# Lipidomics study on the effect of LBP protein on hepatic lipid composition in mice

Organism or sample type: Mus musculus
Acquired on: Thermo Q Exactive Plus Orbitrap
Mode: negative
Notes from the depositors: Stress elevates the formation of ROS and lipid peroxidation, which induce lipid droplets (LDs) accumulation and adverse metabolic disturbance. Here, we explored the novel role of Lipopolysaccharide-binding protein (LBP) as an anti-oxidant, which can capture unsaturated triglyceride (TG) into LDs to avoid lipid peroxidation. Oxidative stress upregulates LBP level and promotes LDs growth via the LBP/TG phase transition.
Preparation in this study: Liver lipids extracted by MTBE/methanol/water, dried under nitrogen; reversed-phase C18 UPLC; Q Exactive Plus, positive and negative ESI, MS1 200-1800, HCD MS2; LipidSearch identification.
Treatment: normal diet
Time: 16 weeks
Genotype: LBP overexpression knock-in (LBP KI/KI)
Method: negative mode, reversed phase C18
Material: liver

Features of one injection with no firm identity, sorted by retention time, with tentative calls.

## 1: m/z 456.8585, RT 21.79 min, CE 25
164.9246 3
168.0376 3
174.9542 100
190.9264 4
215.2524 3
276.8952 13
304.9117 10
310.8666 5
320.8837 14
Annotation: Reads as inorganic or metal-containing ion. Estimated probability 0.80.

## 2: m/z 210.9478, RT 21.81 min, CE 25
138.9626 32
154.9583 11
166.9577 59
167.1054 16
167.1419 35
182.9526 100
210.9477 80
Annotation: Reads as inorganic or metal-containing ion. Estimated probability 0.80.

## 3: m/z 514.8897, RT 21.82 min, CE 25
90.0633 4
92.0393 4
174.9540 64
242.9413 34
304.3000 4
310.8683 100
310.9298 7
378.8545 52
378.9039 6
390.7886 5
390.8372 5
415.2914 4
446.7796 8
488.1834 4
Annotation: Reads as inorganic or metal-containing ion. Estimated probability 0.80.

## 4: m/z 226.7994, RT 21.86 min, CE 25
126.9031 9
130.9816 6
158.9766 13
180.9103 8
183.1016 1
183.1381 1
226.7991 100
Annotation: Reads as inorganic or metal-containing ion. Estimated probability 0.80.

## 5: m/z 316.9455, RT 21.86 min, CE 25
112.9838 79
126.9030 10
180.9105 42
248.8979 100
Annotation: Reads as inorganic or metal-containing ion. Estimated probability 0.80. The spectrum may be mixed.

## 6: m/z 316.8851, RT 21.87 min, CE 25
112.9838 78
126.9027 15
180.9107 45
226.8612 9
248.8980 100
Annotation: Reads as inorganic or metal-containing ion. Estimated probability 0.80. The spectrum may be mixed.

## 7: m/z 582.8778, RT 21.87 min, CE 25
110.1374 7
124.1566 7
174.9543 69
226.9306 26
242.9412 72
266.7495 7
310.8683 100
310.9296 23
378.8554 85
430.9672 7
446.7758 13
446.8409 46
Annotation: Reads as inorganic or metal-containing ion. Estimated probability 0.80.

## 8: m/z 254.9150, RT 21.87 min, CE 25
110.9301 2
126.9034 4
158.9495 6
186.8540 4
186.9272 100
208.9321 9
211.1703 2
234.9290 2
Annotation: Reads as inorganic or metal-containing ion. Estimated probability 0.80. The spectrum may be mixed.
